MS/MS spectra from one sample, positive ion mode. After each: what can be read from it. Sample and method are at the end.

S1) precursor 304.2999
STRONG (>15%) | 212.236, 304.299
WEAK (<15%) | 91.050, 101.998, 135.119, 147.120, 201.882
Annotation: Composition C21H38N+; not identified further. It comes off at 11.1 min.

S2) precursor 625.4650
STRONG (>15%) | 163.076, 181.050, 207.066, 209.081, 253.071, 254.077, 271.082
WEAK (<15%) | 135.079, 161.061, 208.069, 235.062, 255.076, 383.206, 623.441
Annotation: Tentative composition C36H65O8+. (p = 0.59). It comes off at 11.1 min.

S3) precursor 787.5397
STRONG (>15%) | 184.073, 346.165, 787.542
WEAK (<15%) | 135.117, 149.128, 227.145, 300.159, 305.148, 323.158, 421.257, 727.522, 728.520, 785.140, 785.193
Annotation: Neutral losses: C2H4O2 to 727.522. Small ions: 149.128 C6H17N2O2+. It comes off at 11.2 min.

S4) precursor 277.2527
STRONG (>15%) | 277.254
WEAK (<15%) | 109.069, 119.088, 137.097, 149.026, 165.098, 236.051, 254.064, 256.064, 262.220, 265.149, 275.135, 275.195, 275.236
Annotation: Tentative composition C19H33O+. It comes off at 11.2 min.

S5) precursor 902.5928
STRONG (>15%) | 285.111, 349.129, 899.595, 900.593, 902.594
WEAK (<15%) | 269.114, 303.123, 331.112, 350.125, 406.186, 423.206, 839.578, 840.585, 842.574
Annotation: Neutral losses: C2H4O2 to 842.574. It comes off at 11.2 min.

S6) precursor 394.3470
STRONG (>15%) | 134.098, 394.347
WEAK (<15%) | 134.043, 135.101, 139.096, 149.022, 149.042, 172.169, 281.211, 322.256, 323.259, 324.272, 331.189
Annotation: [M+H]+ of C28H43N; best candidate, uncertain: DODPA, CC(C)(C)CC(C)(C)c1ccc(Nc2ccc(C(C)(C)CC(C)(C)C)cc2)cc1. Likely class: Benzene and substituted derivatives. This scan alone may not settle the call. (p = 0.66). It comes off at 11.2 min.
Chance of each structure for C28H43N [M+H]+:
DODPA, CC(C)(C)CC(C)(C)c1ccc(Nc2ccc(C(C)(C)CC(C)(C)C)cc2)cc1 (0.66)
CCCCCC(C)(C)c1ccc(Nc2ccc(C(C)(C)CCCCC)cc2)cc1 (0.11)
CCC(C)(C)C(C)(C)c1ccc(Nc2ccc(C(C)(C)C(C)(C)CC)cc2)cc1 (0.04)
something else (0.19)

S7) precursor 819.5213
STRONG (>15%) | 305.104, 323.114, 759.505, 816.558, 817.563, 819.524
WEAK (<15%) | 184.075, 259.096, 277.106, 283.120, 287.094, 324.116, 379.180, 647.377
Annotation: Neutral losses: C2H4O2 to 759.505. C44H76NaO12+; most likely C44H76O12 as [M+Na]+. No structure assigned. (p = 0.76). It comes off at 11.3 min.

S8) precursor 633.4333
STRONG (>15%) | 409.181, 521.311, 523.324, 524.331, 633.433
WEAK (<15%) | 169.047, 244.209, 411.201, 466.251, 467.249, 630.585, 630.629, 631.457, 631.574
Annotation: Tentative composition C35H62NaO8+. (p = 0.64). It comes off at 11.4 min.

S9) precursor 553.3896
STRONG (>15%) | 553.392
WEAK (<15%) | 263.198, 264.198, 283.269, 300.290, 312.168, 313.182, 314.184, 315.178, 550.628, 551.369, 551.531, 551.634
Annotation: Tentative composition C30H58NaO5S+. (p = 0.71). It comes off at 11.5 min.
Chance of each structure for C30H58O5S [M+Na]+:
Didodecyl 3,3'-sulphinylbispropionate, CCCCCCCCCCCCOC(=O)CC[S+]([O-])CCC(=O)OCCCCCCCCCCCC (0.37)
something else (0.63)

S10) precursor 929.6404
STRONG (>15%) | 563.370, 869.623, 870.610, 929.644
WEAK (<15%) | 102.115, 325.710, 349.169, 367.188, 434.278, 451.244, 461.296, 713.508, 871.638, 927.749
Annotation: Neutral losses: C2H4O2 to 869.623. It comes off at 11.5 min.

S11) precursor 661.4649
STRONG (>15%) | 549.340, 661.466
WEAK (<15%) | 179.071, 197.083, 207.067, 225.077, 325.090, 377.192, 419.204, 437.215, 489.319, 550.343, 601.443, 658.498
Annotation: Neutral losses: C2H4O2 to 601.443. Tentative composition C37H66NaO8+. (p = 0.57). It comes off at 11.7 min.

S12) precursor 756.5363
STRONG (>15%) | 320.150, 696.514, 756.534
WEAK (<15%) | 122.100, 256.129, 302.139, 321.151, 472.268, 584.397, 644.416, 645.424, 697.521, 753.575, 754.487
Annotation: Neutral losses: C2H4O2 to 696.514. It comes off at 11.7 min.

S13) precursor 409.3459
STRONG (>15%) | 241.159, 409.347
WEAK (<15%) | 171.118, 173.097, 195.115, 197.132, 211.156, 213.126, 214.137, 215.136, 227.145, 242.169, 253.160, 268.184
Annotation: Tentative composition C29H45O+. Likely class: Steroids and steroid derivatives. (p = 0.83). It comes off at 11.9 min.
Chance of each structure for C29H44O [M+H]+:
CC(C)CCCC(C)C1CC=C2C3=CC=C4C(C)(C)C(=O)CCC4(C)C3CCC21C (0.04)
COC1C=C2C=CC3=C4CCC(C(C)C=CC(C)C(C)C)C4(C)CCC3C2(C)CC1 (0.04)
CCC(CCC(C)C1CCC2C3=C(CCC21C)C1(C)CCC(=O)C=C1C=C3)C(C)C (0.04)
CCC(CCC(C)C1CCC2=C3C=CC4=CC(=O)CCC4(C)C3CCC21C)C(C)C (0.04)
something else (0.84)

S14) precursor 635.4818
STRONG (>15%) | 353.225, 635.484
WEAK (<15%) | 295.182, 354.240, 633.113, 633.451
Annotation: Tentative composition C36H68NaO7+. This scan alone may not settle the call. It comes off at 11.9 min.

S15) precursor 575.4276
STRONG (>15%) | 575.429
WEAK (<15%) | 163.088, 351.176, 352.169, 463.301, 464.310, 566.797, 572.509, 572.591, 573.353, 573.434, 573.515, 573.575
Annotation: Tentative composition C33H60NaO6+. This scan alone may not settle the call. (p = 0.71). It comes off at 11.9 min.

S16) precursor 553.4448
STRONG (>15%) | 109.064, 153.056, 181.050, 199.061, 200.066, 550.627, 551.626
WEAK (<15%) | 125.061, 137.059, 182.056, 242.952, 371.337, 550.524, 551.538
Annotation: Tentative composition C33H61O6+. Another ion of the same compound would help confirm this. (p = 0.69). It comes off at 12.0 min.

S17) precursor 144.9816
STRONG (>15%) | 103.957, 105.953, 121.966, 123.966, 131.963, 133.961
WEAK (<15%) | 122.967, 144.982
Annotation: Likely inorganic or metal-containing ion. (p = 0.80). It comes off at 12.2 min.

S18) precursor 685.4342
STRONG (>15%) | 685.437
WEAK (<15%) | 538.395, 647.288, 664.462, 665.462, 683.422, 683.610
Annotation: Tentative composition C42H63NaO4P+. Another ion of the same compound would help confirm this. It comes off at 12.7 min.

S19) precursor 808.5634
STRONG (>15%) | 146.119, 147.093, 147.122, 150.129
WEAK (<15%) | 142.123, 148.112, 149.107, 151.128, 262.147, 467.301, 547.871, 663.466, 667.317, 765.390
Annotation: Small ions: 150.129 C10H16N+, 148.112 C10H14N+. It comes off at 12.7 min.

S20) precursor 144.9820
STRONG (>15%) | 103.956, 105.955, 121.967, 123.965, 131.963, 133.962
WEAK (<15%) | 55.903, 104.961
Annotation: Likely inorganic or metal-containing ion. (p = 0.80). It comes off at 12.8 min.

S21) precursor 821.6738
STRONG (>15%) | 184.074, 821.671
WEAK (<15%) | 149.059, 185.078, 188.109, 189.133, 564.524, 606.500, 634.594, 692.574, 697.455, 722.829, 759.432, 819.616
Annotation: Tentative composition C45H94N2O8P+. Likely class: Glycerophospholipids. (p = 0.85). It comes off at 14.2 min.

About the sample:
Sample origin: Tunicata
Mass spectrometer: Bruker Maxis qTOF
Preparation in this study: Tunicate extracts analysed on a Bruker Maxis qTOF mass spectrometer.
Setting: South Africa marine collection
Material: tunicate extract
Method: Bruker Maxis qTOF
Project: South African Tunicate Collection
Tags: Tunicates
